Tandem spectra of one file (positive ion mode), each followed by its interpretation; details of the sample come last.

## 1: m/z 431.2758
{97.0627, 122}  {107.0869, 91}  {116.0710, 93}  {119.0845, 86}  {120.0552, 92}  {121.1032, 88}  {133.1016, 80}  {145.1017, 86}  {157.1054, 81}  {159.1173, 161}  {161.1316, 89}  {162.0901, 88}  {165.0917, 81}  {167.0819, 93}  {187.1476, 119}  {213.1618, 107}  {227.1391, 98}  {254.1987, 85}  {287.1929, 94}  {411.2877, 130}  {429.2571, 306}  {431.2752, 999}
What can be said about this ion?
Tentative composition C24H40NaO5+. This scan alone may not settle the call. Confidence 0.78. Retention time: 303 s.
Fragment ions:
431.2752 = precursor
227.1391 = C14H20NaO+
165.0917 = C10H13O2+
159.1173 = C12H15+
145.1017 = C11H13+
133.1016 = C10H13+
107.0869 = C8H11+
97.0627 = C4H10NaO+

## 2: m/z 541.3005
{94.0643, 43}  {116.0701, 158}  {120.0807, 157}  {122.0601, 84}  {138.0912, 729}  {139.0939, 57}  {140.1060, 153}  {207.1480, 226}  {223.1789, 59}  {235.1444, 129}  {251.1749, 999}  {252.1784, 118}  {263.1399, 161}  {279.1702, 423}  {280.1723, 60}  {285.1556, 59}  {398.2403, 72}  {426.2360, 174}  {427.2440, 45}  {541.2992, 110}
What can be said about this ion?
Ion C29H41N4O6+, likely [M+H]+ of C29H40N4O6; structure open. Confidence 0.72. Retention time: 304 s.
Fragment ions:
541.2992 = precursor
426.2360 = C24H32N3O4+
285.1556 = C12H21N4O4+
279.1702 = C15H23N2O3+
251.1749 = C14H23N2O2+
235.1444 = C13H19N2O2+
223.1789 = C13H23N2O+
207.1480 = C12H19N2O+
140.1060 = C8H14NO+
138.0912 = C8H12NO+
122.0601 = C7H8NO+
120.0807 = C8H10N+
116.0701 = C5H10NO2+
94.0643 = C6H8N+

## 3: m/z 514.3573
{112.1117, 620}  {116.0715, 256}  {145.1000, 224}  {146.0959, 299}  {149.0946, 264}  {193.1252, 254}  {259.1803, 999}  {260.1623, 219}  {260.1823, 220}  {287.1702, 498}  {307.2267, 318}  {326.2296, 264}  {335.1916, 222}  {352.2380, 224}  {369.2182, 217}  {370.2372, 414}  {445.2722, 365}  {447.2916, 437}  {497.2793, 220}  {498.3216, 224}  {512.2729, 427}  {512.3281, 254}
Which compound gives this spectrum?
Tentative composition C24H52NO10+. Another ion of the same compound would help confirm this. Confidence 0.67. Retention time: 305 s.
Fragment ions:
498.3216 = C23H48NO10+ loss of CH4
447.2916 = C23H43O8+ loss of CH9NO2
260.1623 = C16H22NO2+
149.0946 = C10H13O+
145.1000 = C11H13+

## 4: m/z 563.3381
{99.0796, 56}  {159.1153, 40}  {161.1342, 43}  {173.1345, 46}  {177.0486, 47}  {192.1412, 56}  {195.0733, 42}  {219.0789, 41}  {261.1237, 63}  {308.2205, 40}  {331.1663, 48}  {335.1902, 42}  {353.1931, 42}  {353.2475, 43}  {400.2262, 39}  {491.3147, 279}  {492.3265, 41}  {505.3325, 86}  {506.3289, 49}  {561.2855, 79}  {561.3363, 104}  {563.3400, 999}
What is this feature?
Tentative composition C27H48N4NaO7+. This scan alone may not settle the call. Confidence 0.67. Retention time: 306 s.
Fragment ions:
492.3265 = C26H47NNaO6+ loss of CHN3O
331.1663 = C16H24N2NaO4+
99.0796 = C6H11O+

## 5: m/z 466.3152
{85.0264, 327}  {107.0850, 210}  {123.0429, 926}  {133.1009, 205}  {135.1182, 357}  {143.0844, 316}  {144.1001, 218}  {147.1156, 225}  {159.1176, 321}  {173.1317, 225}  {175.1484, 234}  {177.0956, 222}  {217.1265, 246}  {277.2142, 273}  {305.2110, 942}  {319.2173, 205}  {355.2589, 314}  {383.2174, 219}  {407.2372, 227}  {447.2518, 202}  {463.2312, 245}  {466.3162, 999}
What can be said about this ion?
Tentative composition C26H44NO6+. Confidence 0.54. Retention time: 307 s.
Fragment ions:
466.3162 = precursor
355.2589 = C24H35O2+
305.2110 = C19H29O3+
277.2142 = C18H29O2+
175.1484 = C13H19+
173.1317 = C13H17+
159.1176 = C12H15+
147.1156 = C11H15+
144.1001 = C7H14NO2+
143.0844 = C11H11+
135.1182 = C10H15+
133.1009 = C10H13+
123.0429 = C7H7O2+
107.0850 = C8H11+
85.0264 = C4H5O2+
Ranked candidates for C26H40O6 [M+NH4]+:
0.15 CC(C=CC1=C(C)CCCC1(C)C)=CC=CC(C)=CCOC1OC(CO)C(O)C(O)C1O
0.85 none of these

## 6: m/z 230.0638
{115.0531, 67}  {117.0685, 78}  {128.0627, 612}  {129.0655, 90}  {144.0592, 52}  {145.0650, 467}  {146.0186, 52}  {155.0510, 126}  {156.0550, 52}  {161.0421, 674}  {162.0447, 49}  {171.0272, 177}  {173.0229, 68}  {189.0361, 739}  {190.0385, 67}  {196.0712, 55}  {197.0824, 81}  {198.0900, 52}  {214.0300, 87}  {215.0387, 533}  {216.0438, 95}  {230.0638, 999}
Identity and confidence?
Composition C13H12NOS+; not identified further. This scan alone may not settle the call. Confidence 0.95. Retention time: 311 s.
Fragment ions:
230.0638 = precursor
214.0300 = C12H8NOS+ loss of CH4
198.0900 = C13H12NO+ loss of S
189.0361 = C11H9OS+ loss of C2H3N
171.0272 = C11H7S+ loss of C2H5NO
161.0421 = C10H9S+ loss of C3H3NO
145.0650 = C10H9O+ loss of C3H3NS
117.0685 = C9H9+
115.0531 = C9H7+

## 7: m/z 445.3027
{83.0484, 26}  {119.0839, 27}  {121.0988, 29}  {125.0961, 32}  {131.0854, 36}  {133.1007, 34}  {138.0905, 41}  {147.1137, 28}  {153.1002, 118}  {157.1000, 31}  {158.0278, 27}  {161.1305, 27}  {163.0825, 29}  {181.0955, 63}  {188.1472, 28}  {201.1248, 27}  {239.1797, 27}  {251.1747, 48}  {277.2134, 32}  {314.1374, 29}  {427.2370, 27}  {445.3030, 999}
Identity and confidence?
Ion C24H42N2NaO4+, likely [M+Na]+ of C24H42N2O4; structure open. Another ion of the same compound would help confirm this. Confidence 0.77. Retention time: 312 s.
Fragment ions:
445.3030 = precursor
239.1797 = C18H23+
163.0825 = C7H12N2NaO+
133.1007 = C10H13+
131.0854 = C10H11+
125.0961 = C8H13O+

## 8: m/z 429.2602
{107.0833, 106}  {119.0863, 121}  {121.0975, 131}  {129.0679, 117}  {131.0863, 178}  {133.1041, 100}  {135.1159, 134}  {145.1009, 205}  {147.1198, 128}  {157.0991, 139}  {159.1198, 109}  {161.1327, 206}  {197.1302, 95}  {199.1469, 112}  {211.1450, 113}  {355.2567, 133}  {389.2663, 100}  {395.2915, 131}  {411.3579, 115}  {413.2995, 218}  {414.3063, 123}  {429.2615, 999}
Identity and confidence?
Tentative composition C24H38NaO5+. This scan alone may not settle the call. Confidence 0.77. Retention time: 314 s.
Fragment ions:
429.2615 = precursor
355.2567 = C22H36NaO2+ loss of C2H2O3
161.1327 = C12H17+
145.1009 = C11H13+
131.0863 = C10H11+
119.0863 = C9H11+

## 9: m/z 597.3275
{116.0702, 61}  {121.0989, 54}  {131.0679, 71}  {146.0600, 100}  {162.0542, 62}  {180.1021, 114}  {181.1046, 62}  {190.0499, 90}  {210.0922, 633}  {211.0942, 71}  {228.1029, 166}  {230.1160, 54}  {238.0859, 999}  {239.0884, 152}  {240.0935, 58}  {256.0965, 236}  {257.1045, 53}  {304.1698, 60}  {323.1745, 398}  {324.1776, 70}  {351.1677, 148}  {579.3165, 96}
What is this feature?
Ranked ion formulas (unconfirmed): C32H45N4O7+ (score 0.12, explains 100%). Small ions: 116.0702 C5H10NO2+. Retention time: 320 s.

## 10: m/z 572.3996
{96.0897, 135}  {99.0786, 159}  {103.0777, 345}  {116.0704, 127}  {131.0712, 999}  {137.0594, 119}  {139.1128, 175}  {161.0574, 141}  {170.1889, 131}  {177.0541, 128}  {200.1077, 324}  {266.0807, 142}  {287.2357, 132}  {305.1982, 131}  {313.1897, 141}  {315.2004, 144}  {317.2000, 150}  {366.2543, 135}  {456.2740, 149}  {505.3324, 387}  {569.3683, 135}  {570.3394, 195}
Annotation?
Tentative composition C40H50N3+. Another ion of the same compound would help confirm this. Some main peaks are unassigned, so the spectrum may be mixed. Retention time: 322 s.

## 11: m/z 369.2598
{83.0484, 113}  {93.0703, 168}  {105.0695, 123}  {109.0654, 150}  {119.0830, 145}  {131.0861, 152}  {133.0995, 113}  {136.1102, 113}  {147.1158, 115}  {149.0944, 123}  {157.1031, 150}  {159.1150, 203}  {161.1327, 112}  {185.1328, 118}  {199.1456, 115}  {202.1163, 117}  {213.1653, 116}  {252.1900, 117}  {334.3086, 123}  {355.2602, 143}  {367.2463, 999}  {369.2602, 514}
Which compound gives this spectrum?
Tentative composition C21H37O5+. This scan alone may not settle the call. Retention time: 325 s.

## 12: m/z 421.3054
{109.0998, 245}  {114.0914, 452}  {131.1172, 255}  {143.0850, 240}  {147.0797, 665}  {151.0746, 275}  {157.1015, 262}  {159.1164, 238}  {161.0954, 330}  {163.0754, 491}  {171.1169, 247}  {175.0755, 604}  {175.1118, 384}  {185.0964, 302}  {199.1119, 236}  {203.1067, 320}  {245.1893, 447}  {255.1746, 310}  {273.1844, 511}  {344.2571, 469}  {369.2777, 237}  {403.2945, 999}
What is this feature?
Ion C24H41N2O4+, likely [M+H]+ of C24H40N2O4; structure open. Confidence 0.79. Retention time: 335 s.
Fragment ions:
403.2945 = C24H39N2O3+ loss of H2O
369.2777 = C20H37N2O4+ loss of C4H4
344.2571 = C22H34NO2+ loss of C2H7NO2
273.1844 = C18H25O2+
245.1893 = C17H25O+
203.1067 = C13H15O2+
199.1119 = C14H15O+
185.0964 = C13H13O+
175.1118 = C12H15O+
175.0755 = C11H11O2+
171.1169 = C13H15+
163.0754 = C10H11O2+
161.0954 = C11H13O+
159.1164 = C12H15+
157.1015 = C12H13+
151.0746 = C9H11O2+
147.0797 = C10H11O+
143.0850 = C11H11+
131.1172 = C6H15N2O+
114.0914 = C6H12NO+
109.0998 = C8H13+

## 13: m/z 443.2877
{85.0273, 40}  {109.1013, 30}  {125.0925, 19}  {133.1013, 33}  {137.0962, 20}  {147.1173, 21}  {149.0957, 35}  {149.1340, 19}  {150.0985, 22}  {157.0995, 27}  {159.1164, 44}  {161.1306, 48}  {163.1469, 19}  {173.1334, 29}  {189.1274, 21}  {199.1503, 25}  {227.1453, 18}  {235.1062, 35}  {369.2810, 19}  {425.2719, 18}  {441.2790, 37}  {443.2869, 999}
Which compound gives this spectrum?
Tentative composition C24H40N2NaO4+. This scan alone may not settle the call. Confidence 0.70. Retention time: 336 s.
Fragment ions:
443.2869 = precursor
425.2719 = C24H38N2NaO3+ loss of H2O
227.1453 = C16H19O+
189.1274 = C13H17O+
173.1334 = C13H17+
159.1164 = C12H15+
149.1340 = C11H17+
149.0957 = C10H13O+
147.1173 = C11H15+
137.0962 = C9H13O+
133.1013 = C10H13+
125.0925 = C6H14NaO+
109.1013 = C8H13+

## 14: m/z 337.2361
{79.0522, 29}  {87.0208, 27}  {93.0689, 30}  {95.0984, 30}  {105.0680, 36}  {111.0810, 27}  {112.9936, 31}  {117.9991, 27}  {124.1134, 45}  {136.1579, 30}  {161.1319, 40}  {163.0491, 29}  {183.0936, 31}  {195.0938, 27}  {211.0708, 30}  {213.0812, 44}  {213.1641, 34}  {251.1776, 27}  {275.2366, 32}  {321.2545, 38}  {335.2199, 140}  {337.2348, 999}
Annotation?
Tentative composition C20H33O4+. Retention time: 339 s.

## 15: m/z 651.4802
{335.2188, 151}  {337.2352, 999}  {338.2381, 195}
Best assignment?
Tentative composition C36H68NaO8+. Another ion of the same compound would help confirm this. Confidence 0.75. Retention time: 340 s.

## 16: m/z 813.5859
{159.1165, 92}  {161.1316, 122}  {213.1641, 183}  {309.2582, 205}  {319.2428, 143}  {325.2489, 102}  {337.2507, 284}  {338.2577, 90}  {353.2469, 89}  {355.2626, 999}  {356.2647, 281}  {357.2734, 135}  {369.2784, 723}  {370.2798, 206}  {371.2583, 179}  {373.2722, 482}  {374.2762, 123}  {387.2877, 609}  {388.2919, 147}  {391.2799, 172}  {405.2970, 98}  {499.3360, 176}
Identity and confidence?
Ion C49H81O9+, likely [M+H]+ of C49H80O9; structure open. Class: Steroids and steroid derivatives. Confidence 0.82. Retention time: 352 s.
Fragment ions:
499.3360 = C31H47O5+
405.2970 = C25H41O4+
391.2799 = C24H39O4+
387.2877 = C25H39O3+
373.2722 = C24H37O3+
371.2583 = C24H35O3+
369.2784 = C25H37O2+
355.2626 = C24H35O2+
353.2469 = C24H33O2+
337.2507 = C24H33O+
325.2489 = C23H33O+
319.2428 = C24H31+
309.2582 = C23H33+
213.1641 = C16H21+
161.1316 = C12H17+
159.1165 = C12H15+
Ranked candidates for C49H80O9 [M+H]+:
0.06 COC(=O)CCC(C)C1CCC2C3C(O)CC4CC(OC(=O)CCC(C)C5CCC6C7C(O)CC8CC(O)CCC8(C)C7CC(O)C56C)CCC4(C)C3CC(O)C12C
0.04 CCCC(C)C1CCC2C3C(O)CC4(C(=O)OC5CCC6(C)C(C5)CC(O)C5C6CC(O)C6(C)C(C(C)CCC(=O)O)CCC56)CC(O)CCC4(C)C3CC(O)C12C
0.90 none of these

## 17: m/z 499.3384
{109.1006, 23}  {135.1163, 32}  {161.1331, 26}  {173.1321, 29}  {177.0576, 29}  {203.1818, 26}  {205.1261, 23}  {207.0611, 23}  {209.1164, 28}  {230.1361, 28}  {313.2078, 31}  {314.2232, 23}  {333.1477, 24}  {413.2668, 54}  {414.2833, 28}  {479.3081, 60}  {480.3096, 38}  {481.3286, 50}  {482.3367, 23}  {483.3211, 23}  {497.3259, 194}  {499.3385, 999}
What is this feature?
Tentative composition C29H48NaO5+. This scan alone may not settle the call. Retention time: 354 s.

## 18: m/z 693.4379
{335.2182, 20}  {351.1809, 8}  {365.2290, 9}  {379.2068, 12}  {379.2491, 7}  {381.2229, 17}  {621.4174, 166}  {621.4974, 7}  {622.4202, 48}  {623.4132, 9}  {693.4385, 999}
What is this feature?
Tentative composition C33H66NaO13+. Another ion of the same compound would help confirm this. Confidence 0.70. Retention time: 356 s.

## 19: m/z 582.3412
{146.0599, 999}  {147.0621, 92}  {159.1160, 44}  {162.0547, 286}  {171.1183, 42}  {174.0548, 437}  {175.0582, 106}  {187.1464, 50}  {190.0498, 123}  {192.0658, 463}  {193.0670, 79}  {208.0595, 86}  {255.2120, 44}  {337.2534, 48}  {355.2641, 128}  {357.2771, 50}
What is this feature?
Tentative composition C34H48NO7+. This scan alone may not settle the call. Confidence 0.69. Retention time: 356 s.
Fragment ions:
357.2771 = C24H37O2+
355.2641 = C24H35O2+
337.2534 = C24H33O+
255.2120 = C19H27+
208.0595 = C10H10NO4+
192.0658 = C10H10NO3+
190.0498 = C10H8NO3+
187.1464 = C14H19+
174.0548 = C10H8NO2+
171.1183 = C13H15+
162.0547 = C9H8NO2+
159.1160 = C12H15+
146.0599 = C9H8NO+

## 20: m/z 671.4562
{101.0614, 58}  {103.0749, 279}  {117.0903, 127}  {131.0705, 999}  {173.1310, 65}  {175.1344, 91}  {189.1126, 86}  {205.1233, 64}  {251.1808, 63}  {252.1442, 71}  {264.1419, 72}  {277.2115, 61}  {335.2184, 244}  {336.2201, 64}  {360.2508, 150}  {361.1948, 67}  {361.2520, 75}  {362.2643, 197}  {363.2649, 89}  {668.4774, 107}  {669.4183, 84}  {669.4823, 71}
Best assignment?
Tentative composition C33H67O13+. This scan alone may not settle the call. Confidence 0.75. Retention time: 358 s.
Fragment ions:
335.2184 = C20H31O4+
251.1808 = C19H23+
205.1233 = C13H17O2+
189.1126 = C9H17O4+
175.1344 = C9H19O3+
173.1310 = C13H17+
131.0705 = C6H11O3+
117.0903 = C6H13O2+
103.0749 = C5H11O2+
101.0614 = C5H9O2+
Ranked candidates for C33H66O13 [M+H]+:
0.10 CC(O)COC(C)COC(C)COC(C)COC(C)COC(C)COC(C)COC(C)COC(C)COC(C)COCCC(=O)O
0.90 none of these

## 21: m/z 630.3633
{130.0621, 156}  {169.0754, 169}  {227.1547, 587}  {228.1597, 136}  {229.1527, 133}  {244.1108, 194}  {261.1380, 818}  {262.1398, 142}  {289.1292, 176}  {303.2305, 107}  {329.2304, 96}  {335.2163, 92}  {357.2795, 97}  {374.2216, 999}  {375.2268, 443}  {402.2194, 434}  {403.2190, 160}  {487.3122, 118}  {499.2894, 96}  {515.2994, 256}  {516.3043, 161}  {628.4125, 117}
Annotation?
Not annotated. Retention time: 361 s.

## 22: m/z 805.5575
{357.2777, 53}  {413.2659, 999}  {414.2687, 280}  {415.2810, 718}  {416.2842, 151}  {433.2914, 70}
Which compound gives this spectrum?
Tentatively CC(CCC(=O)O)C1CCC2C3C(O)CC4CC(OC(=O)CCC(C)C5CCC6C7C(O)CC8CC(O)CCC8(C)C7CC(O)C56C)CCC4(C)C3CCC12C or a related isomer (C48H78O8, [M+Na]+). Another ion of the same compound would help confirm this. Confidence 0.50. Retention time: 366 s.

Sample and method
Organism or sample type: Mus musculus
Instrument: maXis
Sample metadata: method: C18 reverse phase, positive ESI LC-MS/MS; time: day of treatment: d5; material: feces; treatment: drinking water only (control); treatment stage: Treatment
Tags: Metabolomics
MassIVE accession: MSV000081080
